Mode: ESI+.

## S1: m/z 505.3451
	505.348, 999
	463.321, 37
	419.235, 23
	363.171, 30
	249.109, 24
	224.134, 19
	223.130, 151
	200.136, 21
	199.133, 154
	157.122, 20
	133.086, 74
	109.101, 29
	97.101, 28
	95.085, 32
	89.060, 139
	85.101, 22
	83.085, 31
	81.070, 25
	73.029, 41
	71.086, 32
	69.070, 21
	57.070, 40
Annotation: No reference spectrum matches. No formula scored well. Fragments with one fitting formula: 109.101 C8H13+, 97.101 C7H13+, 95.085 C7H11+, 89.060 C4H9O2+, 85.101 C6H13+, 83.085 C6H11+, 81.070 C6H9+, 73.029 C3H5O2+, 71.086 C5H11+, 69.070 C5H9+, 57.070 C4H9+. Commonly read as 89.060 (polyethylene glycol unit), though other structures fit. Elutes at 331 s.

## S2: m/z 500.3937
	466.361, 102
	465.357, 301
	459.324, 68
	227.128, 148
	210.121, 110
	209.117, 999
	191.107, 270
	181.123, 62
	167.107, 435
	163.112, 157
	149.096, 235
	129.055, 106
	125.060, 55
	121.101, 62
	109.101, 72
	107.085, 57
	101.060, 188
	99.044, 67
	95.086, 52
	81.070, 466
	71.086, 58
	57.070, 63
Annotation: Ion C28H54NO6+, likely [M+NH4]+ of C28H50O6; structure open. A better scan would help confirm this. Elutes at 331 s.
Peak assignments: m/z 57.070 C4H9+; m/z 71.086 C5H11+; m/z 81.070 C6H9+; m/z 95.086 C7H11+; m/z 99.044 C5H7O2+; m/z 101.060 C5H9O2+; m/z 107.085 C8H11+; m/z 109.101 C8H13+; m/z 121.101 C9H13+; m/z 125.060 C7H9O2+; m/z 129.055 C6H9O3+; m/z 149.096 C10H13O+; m/z 163.112 C11H15O+; m/z 167.107 C10H15O2+; m/z 181.123 C11H17O2+; m/z 191.107 C12H15O2+; m/z 209.117 C12H17O3+; m/z 227.128 C12H19O4+; m/z 465.357 C28H49O5+ loss of H2O + NH3

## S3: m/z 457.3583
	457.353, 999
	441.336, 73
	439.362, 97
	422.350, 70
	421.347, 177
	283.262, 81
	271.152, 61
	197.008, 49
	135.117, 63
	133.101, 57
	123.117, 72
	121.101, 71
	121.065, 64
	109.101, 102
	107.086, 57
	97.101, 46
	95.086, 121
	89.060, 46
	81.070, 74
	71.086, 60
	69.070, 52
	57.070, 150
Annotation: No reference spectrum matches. No formula scored well. Fragments with one fitting formula: 135.117 C10H15+, 133.101 C10H13+, 123.117 C9H15+, 121.101 C9H13+, 109.101 C8H13+, 107.086 C8H11+, 97.101 C7H13+, 95.086 C7H11+, 89.060 C4H9O2+, 81.070 C6H9+, 71.086 C5H11+, 69.070 C5H9+, 57.070 C4H9+. Commonly read as 89.060 (polyethylene glycol unit), though other structures fit. Elutes at 309 s.

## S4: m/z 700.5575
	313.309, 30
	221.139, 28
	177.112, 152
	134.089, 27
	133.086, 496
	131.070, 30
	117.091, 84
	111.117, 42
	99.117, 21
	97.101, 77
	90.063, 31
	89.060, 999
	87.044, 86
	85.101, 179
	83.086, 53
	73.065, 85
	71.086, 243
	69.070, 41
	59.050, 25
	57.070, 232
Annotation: [M+NH4]+ of C36H74O11; a weak lead is CCCCCCCCCCCCCCCCOCCOCCOCCOCCOCCOCCOCCOCCOCCOCCO or something close to it. Class: Organooxygen compounds. Elutes at 327 s.
Peak assignments: m/z 57.070 C4H9+; m/z 69.070 C5H9+; m/z 71.086 C5H11+; m/z 73.065 C4H9O+; m/z 83.086 C6H11+; m/z 85.101 C6H13+; m/z 87.044 C4H7O2+; m/z 89.060 C4H9O2+; m/z 97.101 C7H13+; m/z 111.117 C8H15+; m/z 117.091 C6H13O2+; m/z 133.086 C6H13O3+; m/z 177.112 C8H17O4+
Ranked candidates for C36H74O11 [M+NH4]+: CCCCCCCCCCCCCCCCOCCOCCOCCOCCOCCOCCOCCOCCOCCOCCO (51%); other (49%)

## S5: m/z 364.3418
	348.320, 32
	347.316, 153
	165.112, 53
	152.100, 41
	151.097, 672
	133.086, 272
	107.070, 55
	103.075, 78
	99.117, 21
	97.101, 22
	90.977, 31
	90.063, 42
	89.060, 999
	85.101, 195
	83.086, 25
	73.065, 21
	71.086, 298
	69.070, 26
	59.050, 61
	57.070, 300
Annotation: [M+NH4]+ of C20H42O4; a weak lead is 2-[2-(2-tetradecoxyethoxy)ethoxy]ethanol, CCCCCCCCCCCCCCOCCOCCOCCO or something close to it. Class: Organooxygen compounds. Elutes at 309 s.
Peak assignments: m/z 57.070 C4H9+; m/z 59.050 C3H7O+; m/z 71.086 C5H11+; m/z 85.101 C6H13+; m/z 103.075 C5H11O2+; m/z 107.070 C4H11O3+; m/z 151.097 C6H15O4+; m/z 165.112 C7H17O4+ loss of C13H29N; m/z 347.316 C20H43O4+ loss of NH3
Ranked candidates for C20H42O4 [M+NH4]+: 2-[2-(2-tetradecoxyethoxy)ethoxy]ethanol, CCCCCCCCCCCCCCOCCOCCOCCO (63%); other (37%)

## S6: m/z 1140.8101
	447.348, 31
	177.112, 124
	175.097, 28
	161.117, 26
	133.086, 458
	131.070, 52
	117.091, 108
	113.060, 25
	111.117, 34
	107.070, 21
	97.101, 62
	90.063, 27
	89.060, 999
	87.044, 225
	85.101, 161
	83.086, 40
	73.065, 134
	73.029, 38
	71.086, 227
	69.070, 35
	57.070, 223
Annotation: [M+NH4]+ of C56H114O21; a weak lead is Polyethylene glycol cetyl ether, CCCCCCCCCCCCCCCCOCCOCCOCCOCCOCCOCCOCCOCCOCCOCCOCCOCCOCCOCCOCCOCCOCCOCCOCCOCCO or something close to it. Elutes at 318 s.
Peak assignments: m/z 57.070 C4H9+; m/z 71.086 C5H11+; m/z 73.065 C4H9O+; m/z 83.086 C6H11+; m/z 85.101 C6H13+; m/z 87.044 C4H7O2+; m/z 89.060 C4H9O2+; m/z 97.101 C7H13+; m/z 117.091 C6H13O2+; m/z 131.070 C6H11O3+; m/z 133.086 C6H13O3+; m/z 177.112 C8H17O4+
Ranked candidates for C56H114O21 [M+NH4]+: Polyethylene glycol cetyl ether, CCCCCCCCCCCCCCCCOCCOCCOCCOCCOCCOCCOCCOCCOCCOCCOCCOCCOCCOCCOCCOCCOCCOCCOCCOCCO (37%); other (63%)

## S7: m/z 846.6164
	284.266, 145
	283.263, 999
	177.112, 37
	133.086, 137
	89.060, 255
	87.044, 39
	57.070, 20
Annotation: Likely CCCCCCCCCCCCCCCC(=O)OCCOCCOCCOCCOCCOCCOCCOCCOCCOCCOCCOCCOCCO or a close isomer (C42H84O15, [M+NH4]+). Class: Fatty Acyls. Elutes at 310 s.
Peak assignments: m/z 89.060 C4H9O2+; m/z 133.086 C6H13O3+; m/z 283.263 C18H35O2+
Ranked candidates for C42H84O15 [M+NH4]+: CCCCCCCCCCCCCCCC(=O)OCCOCCOCCOCCOCCOCCOCCOCCOCCOCCOCCOCCOCCO (74%); other (26%)

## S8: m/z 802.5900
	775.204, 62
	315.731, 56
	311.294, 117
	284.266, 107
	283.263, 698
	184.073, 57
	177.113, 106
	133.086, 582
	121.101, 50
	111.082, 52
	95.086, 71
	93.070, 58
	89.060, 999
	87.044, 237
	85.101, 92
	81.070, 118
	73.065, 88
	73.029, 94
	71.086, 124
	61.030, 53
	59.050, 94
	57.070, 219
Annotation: Ion C40H84NO14+, likely [M+NH4]+ of C40H80O14; structure open. Elutes at 313 s.
Peak assignments: m/z 57.070 C4H9+; m/z 59.050 C3H7O+; m/z 71.086 C5H11+; m/z 73.029 C3H5O2+; m/z 73.065 C4H9O+; m/z 81.070 C6H9+; m/z 85.101 C6H13+; m/z 87.044 C4H7O2+; m/z 89.060 C4H9O2+; m/z 93.070 C7H9+; m/z 95.086 C7H11+; m/z 111.082 C7H11O+; m/z 121.101 C9H13+; m/z 133.086 C6H13O3+; m/z 177.113 C8H17O4+; m/z 283.263 C18H35O2+; m/z 311.294 C20H39O2+
Ranked candidates for C40H80O14 [M+NH4]+: CCCCCCCCCCCCCCCC(=O)OCCOCCOCCOCCOCCOCCOCCOCCOCCOCCOCCOCCO (43%); CCCCCCCCC(CCCCCC)C(=O)OCCOCCOCCOCCOCCOCCOCCOCCOCCOCCOCCOCCO (4%); other (53%)

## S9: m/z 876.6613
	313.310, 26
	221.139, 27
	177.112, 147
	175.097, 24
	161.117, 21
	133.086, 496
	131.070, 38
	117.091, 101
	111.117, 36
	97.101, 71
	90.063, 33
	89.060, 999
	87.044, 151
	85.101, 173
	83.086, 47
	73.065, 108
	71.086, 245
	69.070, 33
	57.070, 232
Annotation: [M+NH4]+ of C44H90O15; a weak lead is CCCCCCCCCCCCCCCCOCCOCCOCCOCCOCCOCCOCCOCCOCCOCCOCCOCCOCCOCCO or something close to it. Class: Organooxygen compounds. Elutes at 323 s.
Peak assignments: m/z 57.070 C4H9+; m/z 71.086 C5H11+; m/z 73.065 C4H9O+; m/z 83.086 C6H11+; m/z 85.101 C6H13+; m/z 87.044 C4H7O2+; m/z 89.060 C4H9O2+; m/z 97.101 C7H13+; m/z 117.091 C6H13O2+; m/z 133.086 C6H13O3+; m/z 177.112 C8H17O4+
Ranked candidates for C44H90O15 [M+NH4]+: CCCCCCCCCCCCCCCCOCCOCCOCCOCCOCCOCCOCCOCCOCCOCCOCCOCCOCCOCCO (43%); other (57%)

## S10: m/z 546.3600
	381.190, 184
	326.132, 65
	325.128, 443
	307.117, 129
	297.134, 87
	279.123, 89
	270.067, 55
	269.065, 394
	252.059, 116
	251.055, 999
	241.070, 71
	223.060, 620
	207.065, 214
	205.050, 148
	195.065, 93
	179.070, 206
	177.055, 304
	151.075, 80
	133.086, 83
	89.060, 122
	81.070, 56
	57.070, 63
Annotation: Ion C28H52NO9+, likely [M+NH4]+ of C28H48O9; structure open. Elutes at 313 s.
Peak assignments: m/z 57.070 C4H9+; m/z 81.070 C6H9+; m/z 89.060 C4H9O2+; m/z 133.086 C6H13O3+; m/z 151.075 C9H11O2+; m/z 177.055 C10H9O3+; m/z 179.070 C10H11O3+; m/z 195.065 C10H11O4+; m/z 205.050 C11H9O4+; m/z 207.065 C11H11O4+; m/z 223.060 C11H11O5+; m/z 241.070 C11H13O6+; m/z 251.055 C12H11O6+; m/z 269.065 C12H13O7+; m/z 279.123 C15H19O5+; m/z 297.134 C15H21O6+

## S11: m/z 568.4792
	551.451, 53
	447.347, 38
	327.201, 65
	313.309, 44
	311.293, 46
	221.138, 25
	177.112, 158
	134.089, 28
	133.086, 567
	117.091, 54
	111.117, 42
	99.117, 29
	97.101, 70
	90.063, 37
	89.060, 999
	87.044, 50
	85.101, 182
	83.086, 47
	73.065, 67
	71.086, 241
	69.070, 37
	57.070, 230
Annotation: [M+NH4]+ of C30H62O8; a weak lead is CCCCCCCCCCCCCCCCOCCOCCOCCOCCOCCOCCOCCO or something close to it. Class: Organooxygen compounds. Elutes at 330 s.
Peak assignments: m/z 57.070 C4H9+; m/z 71.086 C5H11+; m/z 73.065 C4H9O+; m/z 83.086 C6H11+; m/z 85.101 C6H13+; m/z 87.044 C4H7O2+; m/z 97.101 C7H13+; m/z 111.117 C8H15+; m/z 117.091 C6H13O2+; m/z 311.293 C20H39O2+; m/z 327.201 C14H31O8+; m/z 551.451 C30H63O8+ loss of NH3
Ranked candidates for C30H62O8 [M+NH4]+: CCCCCCCCCCCCCCCCOCCOCCOCCOCCOCCOCCOCCO (65%); other (35%)

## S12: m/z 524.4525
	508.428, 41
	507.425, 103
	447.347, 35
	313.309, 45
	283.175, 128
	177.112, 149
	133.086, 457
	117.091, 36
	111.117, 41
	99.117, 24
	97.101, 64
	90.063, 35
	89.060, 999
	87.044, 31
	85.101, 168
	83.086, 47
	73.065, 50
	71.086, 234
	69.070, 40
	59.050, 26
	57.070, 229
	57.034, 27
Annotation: [M+NH4]+ of C28H58O7; a weak lead is CCCCCCCCCCCCCCCCOCCOCCOCCOCCOCCOCCO or something close to it. Class: Organooxygen compounds. Elutes at 331 s.
Peak assignments: m/z 57.070 C4H9+; m/z 69.070 C5H9+; m/z 71.086 C5H11+; m/z 73.065 C4H9O+; m/z 83.086 C6H11+; m/z 85.101 C6H13+; m/z 97.101 C7H13+; m/z 111.117 C8H15+; m/z 283.175 C12H27O7+; m/z 507.425 C28H59O7+ loss of NH3
Ranked candidates for C28H58O7 [M+NH4]+: CCCCCCCCCCCCCCCCOCCOCCOCCOCCOCCOCCO (65%); other (35%)

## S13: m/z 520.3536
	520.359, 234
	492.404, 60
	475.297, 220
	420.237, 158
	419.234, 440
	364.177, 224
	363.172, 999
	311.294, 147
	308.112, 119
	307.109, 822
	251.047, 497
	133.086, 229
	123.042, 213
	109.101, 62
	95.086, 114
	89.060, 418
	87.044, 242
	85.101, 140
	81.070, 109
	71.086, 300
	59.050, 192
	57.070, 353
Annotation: Ion C30H51NO4P+, likely [M+NH4]+ of C30H47O4P; structure open. Elutes at 328 s.
Peak assignments: m/z 57.070 C4H9+; m/z 59.050 C3H7O+; m/z 71.086 C5H11+; m/z 81.070 C6H9+; m/z 85.101 C6H13+; m/z 95.086 C7H11+; m/z 109.101 C8H13+; m/z 251.047 C12H12O4P+; m/z 307.109 C16H20O4P+; m/z 363.172 C20H28O4P+ loss of C10H23N; m/z 419.234 C24H36O4P+ loss of C6H15N; m/z 475.297 C28H44O4P+ loss of C2H7N; m/z 520.359 C30H51NO4P+ precursor
Ranked candidates for C30H47O4P [M+NH4]+: bis(2,4-ditert-butylphenyl) ethyl phosphate, CCOP(=O)(Oc1ccc(C(C)(C)C)cc1C(C)(C)C)Oc1ccc(C(C)(C)C)cc1C(C)(C)C (49%); bis(4-nonylphenyl) hydrogen phosphate, CCCCCCCCCc1ccc(OP(=O)(O)Oc2ccc(CCCCCCCCC)cc2)cc1 (3%); other (48%)

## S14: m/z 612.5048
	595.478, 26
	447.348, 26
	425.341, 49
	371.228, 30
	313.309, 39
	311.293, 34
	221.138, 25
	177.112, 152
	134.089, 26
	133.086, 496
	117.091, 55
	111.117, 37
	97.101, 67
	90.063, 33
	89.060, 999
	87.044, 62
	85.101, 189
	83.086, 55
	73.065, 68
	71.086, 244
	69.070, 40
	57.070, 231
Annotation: [M+NH4]+ of C32H66O9; a weak lead is CCCCCCCCCCCCCCCCOCCOCCOCCOCCOCCOCCOCCOCCO or something close to it. Class: Organooxygen compounds. Elutes at 329 s.
Peak assignments: m/z 57.070 C4H9+; m/z 71.086 C5H11+; m/z 73.065 C4H9O+; m/z 83.086 C6H11+; m/z 85.101 C6H13+; m/z 87.044 C4H7O2+; m/z 97.101 C7H13+; m/z 117.091 C6H13O2+
Ranked candidates for C32H66O9 [M+NH4]+: CCCCCCCCCCCCCCCCOCCOCCOCCOCCOCCOCCOCCOCCO (69%); other (31%)

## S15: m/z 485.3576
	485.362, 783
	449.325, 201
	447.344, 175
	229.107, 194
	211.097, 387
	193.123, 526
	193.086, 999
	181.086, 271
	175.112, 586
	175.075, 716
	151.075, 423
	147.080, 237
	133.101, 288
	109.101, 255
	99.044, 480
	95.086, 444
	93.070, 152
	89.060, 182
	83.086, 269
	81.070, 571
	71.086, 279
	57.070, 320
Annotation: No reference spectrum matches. Candidate ion formulas, none certain: C26H49N2O6+ (score 0.23, explains 96%). Fragments with one fitting formula: 133.101 C10H13+, 109.101 C8H13+, 95.086 C7H11+, 93.070 C7H9+, 89.060 C4H9O2+, 83.086 C6H11+, 81.070 C6H9+, 71.086 C5H11+, 57.070 C4H9+. Commonly read as 89.060 (polyethylene glycol unit), though other structures fit. Elutes at 328 s.

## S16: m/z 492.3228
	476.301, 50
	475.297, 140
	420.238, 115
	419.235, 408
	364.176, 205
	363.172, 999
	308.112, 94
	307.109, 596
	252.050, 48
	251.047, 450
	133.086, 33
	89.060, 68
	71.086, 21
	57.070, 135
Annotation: [M+NH4]+ of C28H43O4P; best candidate, uncertain: bis(2,4-ditert-butylphenyl) hydrogen phosphate, CC(C)(C)c1ccc(OP(=O)(O)Oc2ccc(C(C)(C)C)cc2C(C)(C)C)c(C(C)(C)C)c1. Class: Organic phosphoric acids and derivatives. Elutes at 324 s.
Peak assignments: m/z 57.070 C4H9+; m/z 251.047 C12H12O4P+; m/z 307.109 C16H20O4P+ loss of C12H27N; m/z 363.172 C20H28O4P+ loss of C8H19N; m/z 419.235 C24H36O4P+ loss of C4H11N; m/z 475.297 C28H44O4P+ loss of NH3
Ranked candidates for C28H43O4P [M+NH4]+: bis(2,4-ditert-butylphenyl) hydrogen phosphate, CC(C)(C)c1ccc(OP(=O)(O)Oc2ccc(C(C)(C)C)cc2C(C)(C)C)c(C(C)(C)C)c1 (64%); bis(2,6-ditert-butylphenyl) hydrogen phosphate, CC(C)(C)c1cccc(C(C)(C)C)c1OP(=O)(O)Oc1c(C(C)(C)C)cccc1C(C)(C)C (4%); bis(3,5-ditert-butylphenyl) hydrogen phosphate, CC(C)(C)c1cc(OP(=O)(O)Oc2cc(C(C)(C)C)cc(C(C)(C)C)c2)cc(C(C)(C)C)c1 (3%); other (29%)

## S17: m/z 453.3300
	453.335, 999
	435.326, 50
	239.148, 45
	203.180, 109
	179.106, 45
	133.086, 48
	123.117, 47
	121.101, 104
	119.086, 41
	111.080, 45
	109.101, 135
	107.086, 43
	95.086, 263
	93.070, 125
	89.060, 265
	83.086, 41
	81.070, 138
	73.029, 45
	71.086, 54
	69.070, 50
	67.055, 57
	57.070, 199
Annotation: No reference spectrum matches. Candidate ion formulas, none certain: C25H45N2O5+ (score 0.14, explains 93%). Fragments with one fitting formula: 123.117 C9H15+, 121.101 C9H13+, 119.086 C9H11+, 109.101 C8H13+, 107.086 C8H11+, 95.086 C7H11+, 93.070 C7H9+, 89.060 C4H9O2+, 83.086 C6H11+, 81.070 C6H9+, 73.029 C3H5O2+, 71.086 C5H11+, 69.070 C5H9+, 67.055 C5H7+, 57.070 C4H9+. Commonly read as 89.060 (polyethylene glycol unit), though other structures fit. Elutes at 330 s.

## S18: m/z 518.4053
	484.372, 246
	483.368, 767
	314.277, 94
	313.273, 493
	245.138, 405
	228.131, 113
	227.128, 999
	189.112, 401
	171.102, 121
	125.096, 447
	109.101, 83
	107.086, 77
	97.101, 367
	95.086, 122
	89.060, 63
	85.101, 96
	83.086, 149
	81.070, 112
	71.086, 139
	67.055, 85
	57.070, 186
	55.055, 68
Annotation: Best ion formula, uncertain: C28H56NO7+. Elutes at 322 s.
Peak assignments: m/z 55.055 C4H7+; m/z 57.070 C4H9+; m/z 67.055 C5H7+; m/z 71.086 C5H11+; m/z 81.070 C6H9+; m/z 83.086 C6H11+; m/z 85.101 C6H13+; m/z 95.086 C7H11+; m/z 97.101 C7H13+; m/z 107.086 C8H11+; m/z 109.101 C8H13+; m/z 125.096 C8H13O+; m/z 171.102 C9H15O3+; m/z 189.112 C9H17O4+; m/z 227.128 C12H19O4+; m/z 245.138 C12H21O5+; m/z 313.273 C19H37O3+; m/z 483.368 C28H51O6+ loss of H2O + NH3

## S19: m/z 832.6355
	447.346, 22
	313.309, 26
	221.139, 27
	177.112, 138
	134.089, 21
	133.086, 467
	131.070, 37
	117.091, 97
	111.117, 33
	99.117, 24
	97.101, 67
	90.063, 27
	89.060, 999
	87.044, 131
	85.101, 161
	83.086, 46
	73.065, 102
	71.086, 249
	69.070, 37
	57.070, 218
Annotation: [M+NH4]+ of C42H86O14; a weak lead is CCCCCCCCCCCCCCCCOCCOCCOCCOCCOCCOCCOCCOCCOCCOCCOCCOCCOCCO or something close to it. Class: Organooxygen compounds. Elutes at 325 s.
Peak assignments: m/z 57.070 C4H9+; m/z 71.086 C5H11+; m/z 73.065 C4H9O+; m/z 83.086 C6H11+; m/z 85.101 C6H13+; m/z 87.044 C4H7O2+; m/z 89.060 C4H9O2+; m/z 97.101 C7H13+; m/z 117.091 C6H13O2+; m/z 133.086 C6H13O3+; m/z 177.112 C8H17O4+
Ranked candidates for C42H86O14 [M+NH4]+: CCCCCCCCCCCCCCCCOCCOCCOCCOCCOCCOCCOCCOCCOCCOCCOCCOCCOCCO (56%); other (44%)

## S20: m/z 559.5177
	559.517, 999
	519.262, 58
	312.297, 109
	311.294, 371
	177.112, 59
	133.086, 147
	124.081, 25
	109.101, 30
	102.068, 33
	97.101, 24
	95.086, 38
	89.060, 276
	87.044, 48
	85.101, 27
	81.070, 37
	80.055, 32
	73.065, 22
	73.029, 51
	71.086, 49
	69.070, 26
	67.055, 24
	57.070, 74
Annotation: [M+Na]+ of C34H68N2O2; a weak lead is N-[2-(hexadecanoylamino)ethyl]hexadecanamide, CCCCCCCCCCCCCCCC(=O)NCCNC(=O)CCCCCCCCCCCCCCC or something close to it. Another ion of the same compound would help confirm this. Elutes at 326 s.
Peak assignments: m/z 57.070 C4H9+; m/z 67.055 C5H7+; m/z 69.070 C5H9+; m/z 71.086 C5H11+; m/z 73.029 C3H5O2+; m/z 73.065 C4H9O+; m/z 81.070 C6H9+; m/z 85.101 C6H13+; m/z 87.044 C4H7O2+; m/z 95.086 C7H11+; m/z 97.101 C7H13+; m/z 109.101 C8H13+; m/z 311.294 C20H39O2+; m/z 559.517 C34H68N2NaO2+ precursor

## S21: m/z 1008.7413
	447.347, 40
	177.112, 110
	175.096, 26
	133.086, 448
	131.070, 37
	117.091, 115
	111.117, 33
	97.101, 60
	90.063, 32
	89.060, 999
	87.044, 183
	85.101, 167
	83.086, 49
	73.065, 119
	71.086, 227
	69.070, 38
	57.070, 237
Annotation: [M+NH4]+ of C50H102O18; a weak lead is CCCCCCCCCCCCCCCCOCCOCCOCCOCCOCCOCCOCCOCCOCCOCCOCCOCCOCCOCCOCCOCCOCCO or something close to it. Elutes at 321 s.
Peak assignments: m/z 57.070 C4H9+; m/z 71.086 C5H11+; m/z 73.065 C4H9O+; m/z 83.086 C6H11+; m/z 85.101 C6H13+; m/z 87.044 C4H7O2+; m/z 89.060 C4H9O2+; m/z 97.101 C7H13+; m/z 117.091 C6H13O2+; m/z 133.086 C6H13O3+; m/z 177.112 C8H17O4+
Ranked candidates for C50H102O18 [M+NH4]+: CCCCCCCCCCCCCCCCOCCOCCOCCOCCOCCOCCOCCOCCOCCOCCOCCOCCOCCOCCOCCOCCOCCO (54%); other (46%)

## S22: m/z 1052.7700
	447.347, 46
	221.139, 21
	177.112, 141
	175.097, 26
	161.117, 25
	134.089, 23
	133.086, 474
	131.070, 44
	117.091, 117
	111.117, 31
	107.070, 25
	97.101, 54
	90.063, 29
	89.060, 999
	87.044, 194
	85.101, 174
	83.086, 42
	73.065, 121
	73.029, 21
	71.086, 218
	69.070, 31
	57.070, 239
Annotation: [M+NH4]+ of C52H106O19; a weak lead is CCCCCCCCCCCCCCCCOCCOCCOCCOCCOCCOCCOCCOCCOCCOCCOCCOCCOCCOCCOCCOCCOCCOCCO or something close to it. Class: Organooxygen compounds. Elutes at 320 s.
Peak assignments: m/z 57.070 C4H9+; m/z 71.086 C5H11+; m/z 73.065 C4H9O+; m/z 83.086 C6H11+; m/z 85.101 C6H13+; m/z 87.044 C4H7O2+; m/z 89.060 C4H9O2+; m/z 97.101 C7H13+; m/z 117.091 C6H13O2+; m/z 131.070 C6H11O3+; m/z 133.086 C6H13O3+; m/z 177.112 C8H17O4+; m/z 447.347 C28H47O4+
Ranked candidates for C52H106O19 [M+NH4]+: CCCCCCCCCCCCCCCCOCCOCCOCCOCCOCCOCCOCCOCCOCCOCCOCCOCCOCCOCCOCCOCCOCCOCCO (66%); other (34%)

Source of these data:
Organism or sample type: Homo sapiens
MS platform: Q Exactive
Material: arm skin swab
Extract: ethanol-water (9:1)
Method: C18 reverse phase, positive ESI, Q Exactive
Time: day 5
